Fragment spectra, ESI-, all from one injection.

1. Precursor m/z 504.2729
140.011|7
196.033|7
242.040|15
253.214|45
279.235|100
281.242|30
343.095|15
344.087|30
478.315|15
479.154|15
Best ion formula, uncertain: C24H43NO8P-. This scan alone may not settle the call. Elutes at 170 s.

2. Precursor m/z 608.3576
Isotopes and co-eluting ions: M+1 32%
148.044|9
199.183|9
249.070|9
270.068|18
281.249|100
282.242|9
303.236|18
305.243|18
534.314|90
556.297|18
Likely the lipid PC 20:1 (C28H54NO8P, [M+HCOO]-). Elutes at 164 s.

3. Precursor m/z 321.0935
41.999|6 "CNO-"
46.997|100 "CH3S-"
58.029|12 "C2H4NO-"
98.057|6
139.086|12 "C7H11N2O-"
147.050|12
148.044|25 "C5H10NO2S-"
181.095|12
187.087|12 "C11H11N2O-"
241.086|12
[M-H]- of C12H22N2O4S2; probably CSCCC(NC(=O)C(CCSC)NC(C)=O)C(=O)O or a near isomer. Likely class: Carboxylic acids and derivatives. Elutes at 167 s.
Candidates for C12H22N2O4S2 [M-H]-, with the chance of each: CSCCC(NC(=O)C(CCSC)NC(C)=O)C(=O)O: 0.71; other: 0.29

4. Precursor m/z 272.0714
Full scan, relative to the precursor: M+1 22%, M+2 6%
43.019|11 "C2H3O-"
88.042|100 "C3H6NO2-"
91.057|23
94.923|6
118.071|6
128.032|6
134.049|23
147.044|23
164.074|11
236.096|17
Best ion formula, uncertain: C12H15ClNO4-. Another ion of the same compound would help confirm this. Elutes at 167 s.

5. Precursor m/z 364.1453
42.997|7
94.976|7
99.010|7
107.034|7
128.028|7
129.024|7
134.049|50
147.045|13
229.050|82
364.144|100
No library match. No confident formula. Low-mass fragments fit 107.034 C3H7O4-, 99.010 C4H3O3-. The spectrum may be mixed. Elutes at 168 s.

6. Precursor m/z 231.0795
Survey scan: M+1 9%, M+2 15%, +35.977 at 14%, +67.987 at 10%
74.026|100 "C2H4NO2-"
145.020|20
153.102|20 "C8H13N2O- (loss of CH2O2S)"
171.140|20
185.088|20
C9H15N2O3S-; most likely C9H16N2O3S as [M-H]-. No structure assigned. Likely class: Carboxylic acids and derivatives. This scan alone may not settle the call. Elutes at 166 s.
Candidates for C9H16N2O3S [M-H]-, with the chance of each: CCCC1NC(C(=O)NCC(=O)O)CS1 (in silico): 0.07; CC(C)C1NC(C(=O)NCC(=O)O)CS1 (in silico): 0.04; CC1NC(C(=O)NCC(=O)O)C(C)(C)S1 (in silico): 0.03; other: 0.86

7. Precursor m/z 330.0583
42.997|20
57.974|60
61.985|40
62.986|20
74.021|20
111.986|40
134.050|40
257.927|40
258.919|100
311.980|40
Likely inorganic or metal-containing ion. Elutes at 167 s.

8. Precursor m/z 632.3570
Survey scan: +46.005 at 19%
169.088|20 "C9H13O3-"
180.988|20
270.075|40
305.244|100
329.251|40 "C22H33O2-"
335.293|40 "C22H39O2-"
558.301|40
558.320|60 "C28H49NO8P- (loss of C3H6O2)"
582.315|40 "C30H49NO8P- (loss of CH6O2)"
582.329|40
Best ion formula, uncertain: C31H55NO10P-. Elutes at 162 s.

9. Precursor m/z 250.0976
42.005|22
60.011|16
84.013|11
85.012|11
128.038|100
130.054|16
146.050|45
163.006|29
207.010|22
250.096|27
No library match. No confident formula. Elutes at 169 s.

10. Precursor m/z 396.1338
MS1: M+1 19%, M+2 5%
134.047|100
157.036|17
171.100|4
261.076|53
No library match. No confident formula. Elutes at 169 s.

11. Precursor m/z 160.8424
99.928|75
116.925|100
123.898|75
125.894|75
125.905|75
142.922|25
Likely inorganic or metal-containing ion. This scan alone may not settle the call. The spectrum may be mixed. Elutes at 163 s.

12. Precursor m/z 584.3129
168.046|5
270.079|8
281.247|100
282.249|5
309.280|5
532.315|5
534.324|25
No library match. Tentative formulas, best first: C33H47NO6P- 0.27; C26H52NO9P2- 0.23. Elutes at 165 s.

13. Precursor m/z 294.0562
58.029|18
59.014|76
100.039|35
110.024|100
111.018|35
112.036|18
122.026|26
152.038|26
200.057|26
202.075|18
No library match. No confident formula. Low-mass fragments fit 110.024 C5H4NO2-, 59.014 C2H3O2-, 58.029 C2H4NO-. Elutes at 162 s.

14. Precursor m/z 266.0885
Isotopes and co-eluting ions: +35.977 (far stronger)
92.028|8
92.933|15
96.962|15
107.035|8
134.047|100 "C5H4N5-"
148.866|8
[M-H]- of C10H13N5O4; best candidate, uncertain: Adenosine, Nc1ncnc2c1ncn2C1OC(CO)C(O)C1O. Elutes at 164 s.
Candidates for C10H13N5O4 [M-H]-, with the chance of each: Adenosine, Nc1ncnc2c1ncn2C1OC(CO)C(O)C1O: 0.51; 4-(6-aminopurin-9-yl)-2-(hydroxymethyl)oxolane-3,4-diol, Nc1ncnc2c1ncn2C1(O)COC(CO)C1O: 0.04; other: 0.45

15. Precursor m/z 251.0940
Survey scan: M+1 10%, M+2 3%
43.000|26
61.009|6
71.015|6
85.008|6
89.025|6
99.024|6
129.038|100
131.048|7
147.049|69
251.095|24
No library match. Tentative formulas, best first: C10H19O5S- 0.30. Elutes at 170 s.

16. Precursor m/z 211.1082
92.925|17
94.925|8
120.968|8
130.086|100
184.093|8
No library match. Tentative formulas, best first: C10H15N2O3- 0.23. Elutes at 171 s.

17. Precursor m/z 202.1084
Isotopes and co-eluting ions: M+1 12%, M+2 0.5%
43.018|62 "C2H3O-"
61.991|9
71.024|9
82.067|9 "C5H8N-"
99.929|18
114.092|18 "C6H12NO- (loss of C3H4O3)"
130.088|100 "C6H12NO2- (loss of C3H4O2)"
134.899|18
164.825|9
202.105|9
C9H16NO4-; most likely C9H17NO4 as [M-H]-. No structure assigned. Likely class: Carboxylic acids and derivatives. This scan alone may not settle the call. Elutes at 171 s.

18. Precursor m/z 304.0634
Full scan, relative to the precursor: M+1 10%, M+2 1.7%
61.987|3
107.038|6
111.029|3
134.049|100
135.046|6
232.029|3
Likely Adenosine, Nc1ncnc2c1ncn2C1OC(CO)C(O)C1O (C10H13N5O4, [M+Cl]-). The selected precursor is its M+2 isotope peak. Elutes at 168 s.

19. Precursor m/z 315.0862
59.011|5
87.007|5
135.041|5
150.035|5
197.067|5
198.070|5
199.082|7
226.062|9
227.073|100 "C14H11O3- (loss of C3H4O3)"
241.086|7 "C15H13O3- (loss of C2H2O3)"
Best ion formula, uncertain: C17H15O6-. This scan alone may not settle the call. Elutes at 164 s.

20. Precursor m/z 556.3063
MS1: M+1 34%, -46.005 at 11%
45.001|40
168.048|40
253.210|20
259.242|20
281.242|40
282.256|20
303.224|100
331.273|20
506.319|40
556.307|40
Best ion formula, uncertain: C26H48NNaO8P-. Another ion of the same compound would help confirm this. Elutes at 163 s.

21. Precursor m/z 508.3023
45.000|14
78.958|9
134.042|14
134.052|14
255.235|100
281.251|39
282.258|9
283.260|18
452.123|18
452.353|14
Best ion formula, uncertain: C24H47NO8P-. Elutes at 166 s.

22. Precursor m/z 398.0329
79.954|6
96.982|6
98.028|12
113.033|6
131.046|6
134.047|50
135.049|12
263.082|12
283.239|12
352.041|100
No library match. No confident formula. The spectrum may be mixed. Elutes at 168 s.

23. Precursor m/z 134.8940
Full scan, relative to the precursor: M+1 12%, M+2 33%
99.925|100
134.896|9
Likely inorganic or metal-containing ion. Elutes at 164 s.

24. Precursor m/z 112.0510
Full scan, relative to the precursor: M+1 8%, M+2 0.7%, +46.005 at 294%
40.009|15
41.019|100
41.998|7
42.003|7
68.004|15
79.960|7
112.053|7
Composition C4H6N3O-; not identified further. This scan alone may not settle the call. Much of the strong signal is not assigned to this ion. Elutes at 164 s.

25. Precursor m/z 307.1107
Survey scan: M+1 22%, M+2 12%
41.999|50 "CNO-"
75.008|50 "C2H3O3-"
85.009|50
91.056|75 "C7H7-"
98.027|50
109.046|50
129.034|50 "C9H5O-"
147.047|75 "C6H11O2S-"
189.057|100 "C11H9O3-"
229.135|50 "C14H17N2O- (loss of CH2O2S)"
Composition C15H19N2O3S-; not identified further. This scan alone may not settle the call. Elutes at 167 s.

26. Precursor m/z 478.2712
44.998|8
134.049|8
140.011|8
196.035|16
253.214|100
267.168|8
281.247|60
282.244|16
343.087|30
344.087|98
Best ion formula, uncertain: C26H41NO5P-. Another ion of the same compound would help confirm this. Much of the strong signal is not assigned to this ion. Elutes at 170 s.

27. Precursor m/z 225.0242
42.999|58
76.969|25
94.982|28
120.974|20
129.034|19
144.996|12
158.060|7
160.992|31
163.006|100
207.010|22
Best ion formula, uncertain: C5H6N4NaO5-. Another ion of the same compound would help confirm this. Much of the strong signal is not assigned to this ion. Elutes at 169 s.

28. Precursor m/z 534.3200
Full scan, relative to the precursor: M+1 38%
44.998|8 "CHO2-"
101.026|4
134.037|4
134.052|8
168.033|11
168.048|8
270.072|8 "C8H17NO7P-"
281.247|100 "C18H33O2-"
282.256|8
309.273|8
A weak lead: PE 21:1, C26H50NO8P, [M-H]-. This scan alone may not settle the call. Elutes at 165 s.

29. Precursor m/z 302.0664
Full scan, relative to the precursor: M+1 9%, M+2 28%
134.049|100 "C4H9ClN3-"
Likely Adenosine, Nc1ncnc2c1ncn2C1OC(CO)C(O)C1O (C10H13N5O4, [M+Cl]-). Elutes at 168 s.
Candidates for C10H13N5O4 [M+Cl]-, with the chance of each: Adenosine, Nc1ncnc2c1ncn2C1OC(CO)C(O)C1O: 0.82; other: 0.18

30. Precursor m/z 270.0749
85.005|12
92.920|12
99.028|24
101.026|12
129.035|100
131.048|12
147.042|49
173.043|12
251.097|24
Best ion formula, uncertain: C9H17ClNO6-. Another ion of the same compound would help confirm this. Elutes at 168 s.

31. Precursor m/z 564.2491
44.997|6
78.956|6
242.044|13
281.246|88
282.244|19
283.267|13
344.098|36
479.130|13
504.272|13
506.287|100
Best ion formula, uncertain: C26H44ClNO8P-. Another ion of the same compound would help confirm this. Elutes at 169 s.

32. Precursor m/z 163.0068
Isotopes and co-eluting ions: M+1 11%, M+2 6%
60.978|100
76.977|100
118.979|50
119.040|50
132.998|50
Likely inorganic or metal-containing ion. Elutes at 171 s.

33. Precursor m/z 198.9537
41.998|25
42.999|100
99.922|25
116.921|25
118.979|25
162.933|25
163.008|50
Likely inorganic or metal-containing ion. This scan alone may not settle the call. Elutes at 171 s.

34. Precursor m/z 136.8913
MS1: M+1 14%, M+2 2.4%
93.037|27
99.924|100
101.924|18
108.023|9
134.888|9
Likely inorganic or metal-containing ion. Elutes at 164 s.

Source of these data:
Sample origin: Homo sapiens
MS platform: ABI Sciex 6600 TripleTOF
Study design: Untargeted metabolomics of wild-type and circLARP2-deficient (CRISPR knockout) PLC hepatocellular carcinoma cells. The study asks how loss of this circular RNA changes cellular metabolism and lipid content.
This injection: genotype: wild type; strain: PLC/PRF/5 (PLC) hepatocellular carcinoma cell line; material: Cultured cells; chromatography: HILIC; ACQUITY UPLC BEH Amide (100 x 2.1mm,1.7um)
Project: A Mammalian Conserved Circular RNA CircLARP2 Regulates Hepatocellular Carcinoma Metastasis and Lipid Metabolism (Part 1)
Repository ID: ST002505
